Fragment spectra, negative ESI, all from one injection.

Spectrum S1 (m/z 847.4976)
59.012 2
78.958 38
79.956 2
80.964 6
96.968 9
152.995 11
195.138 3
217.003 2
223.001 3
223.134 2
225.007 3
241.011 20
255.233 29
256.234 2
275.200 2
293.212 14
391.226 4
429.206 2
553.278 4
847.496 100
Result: Ion formula C43H76O14P-; adduct and structure open. Likely class: Glycerophospholipids. (p = 0.99). Energy setting: 27.5.
Peak assignments: 847.496 = C43H76O14P- precursor | 553.278 = C25H46O11P- | 429.206 = C21H34O7P- | 391.226 = C19H36O6P- | 293.212 = C18H29O3- | 255.233 = C16H31O2- | 241.011 = C6H10O8P- | 223.134 = C13H19O3- | 223.001 = C6H8O7P- | 152.995 = C3H6O5P-

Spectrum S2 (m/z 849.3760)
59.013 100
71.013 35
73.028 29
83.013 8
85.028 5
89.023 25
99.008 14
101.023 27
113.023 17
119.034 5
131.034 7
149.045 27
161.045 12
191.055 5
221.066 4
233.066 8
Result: C39H61O20-; most likely C39H62O20 as [M-H]-. No structure assigned. Energy setting: 27.5.

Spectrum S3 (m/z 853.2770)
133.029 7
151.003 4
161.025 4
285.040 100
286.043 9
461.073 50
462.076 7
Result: Tentative composition C39H49O21-. (p = 0.61). Energy setting: 27.5.
Peak assignments: 461.073 = C21H17O12- | 285.040 = C15H9O6- | 161.025 = C9H5O3- | 133.029 = C8H5O2-

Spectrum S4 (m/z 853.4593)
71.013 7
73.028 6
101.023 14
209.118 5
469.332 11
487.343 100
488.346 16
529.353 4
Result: C44H69O16-; most likely C44H70O16 as [M-H]-. No structure assigned. Likely class: Prenol lipids. (p = 0.77). Energy setting: 27.5.
Peak assignments: 529.353 = C32H49O6- | 487.343 = C30H47O5- | 469.332 = C30H45O4- | 209.118 = C12H17O3-

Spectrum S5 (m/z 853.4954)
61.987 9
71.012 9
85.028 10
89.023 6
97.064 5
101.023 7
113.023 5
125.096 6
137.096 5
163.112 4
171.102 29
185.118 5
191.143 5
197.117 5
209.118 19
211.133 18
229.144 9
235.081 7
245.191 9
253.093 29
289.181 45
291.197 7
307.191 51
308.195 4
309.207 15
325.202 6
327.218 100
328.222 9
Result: Tentative composition C45H73O15-. (p = 0.81). Energy setting: 27.5.
Peak assignments: 327.218 = C18H31O5- | 325.202 = C18H29O5- | 309.207 = C18H29O4- | 307.191 = C18H27O4- | 291.197 = C18H27O3- | 289.181 = C18H25O3- | 253.093 = C9H17O8- | 245.191 = C17H25O- | 211.133 = C12H19O3- | 209.118 = C12H17O3- | 185.118 = C10H17O3- | 163.112 = C11H15O-

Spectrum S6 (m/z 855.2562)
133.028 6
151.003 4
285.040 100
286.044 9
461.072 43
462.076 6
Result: Tentative composition C38H47O22-. (p = 0.51). Energy setting: 27.5.
Peak assignments: 461.072 = C21H17O12- | 285.040 = C15H9O6-

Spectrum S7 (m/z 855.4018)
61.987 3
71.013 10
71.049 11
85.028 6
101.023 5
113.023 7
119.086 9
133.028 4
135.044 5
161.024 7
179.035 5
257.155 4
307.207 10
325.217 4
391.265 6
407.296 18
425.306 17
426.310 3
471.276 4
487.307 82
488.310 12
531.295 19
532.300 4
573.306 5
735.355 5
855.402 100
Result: Tentative composition C42H63O18-. (p = 0.83). Energy setting: 27.5.
Peak assignments: 855.402 = C42H63O18- precursor | 573.306 = C32H45O9- | 531.295 = C30H43O8- | 487.307 = C29H43O6- | 471.276 = C28H39O6- | 425.306 = C28H41O3- | 407.296 = C28H39O2- | 391.265 = C27H35O2- | 325.217 = C22H29O2- | 307.207 = C22H27O- | 257.155 = C17H21O2- | 179.035 = C9H7O4- | 161.024 = C9H5O3-

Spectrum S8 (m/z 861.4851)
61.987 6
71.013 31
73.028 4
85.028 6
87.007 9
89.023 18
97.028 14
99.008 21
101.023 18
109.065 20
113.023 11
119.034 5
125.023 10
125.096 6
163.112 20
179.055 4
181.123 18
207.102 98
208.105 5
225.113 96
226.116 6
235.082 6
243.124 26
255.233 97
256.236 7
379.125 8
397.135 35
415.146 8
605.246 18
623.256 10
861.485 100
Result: C43H73O17-; most likely C43H74O17 as [M-H]-. No structure assigned. (p = 0.77). Energy setting: 27.5.
Peak assignments: 861.485 = C43H73O17- precursor | 623.256 = C27H43O16- | 605.246 = C27H41O15- | 415.146 = C15H27O13- | 397.135 = C15H25O12- | 379.125 = C15H23O11- | 255.233 = C16H31O2- | 243.124 = C12H19O5- | 235.082 = C9H15O7- | 225.113 = C12H17O4- | 207.102 = C12H15O3- | 181.123 = C11H17O2- | 163.112 = C11H15O- | 125.096 = C8H13O-

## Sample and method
Source given for the study: Catalpa ovata
MS platform: Q Exactive
Study: Reference metabolome of Catalpa ovata, several tissues, redundant spectra removed
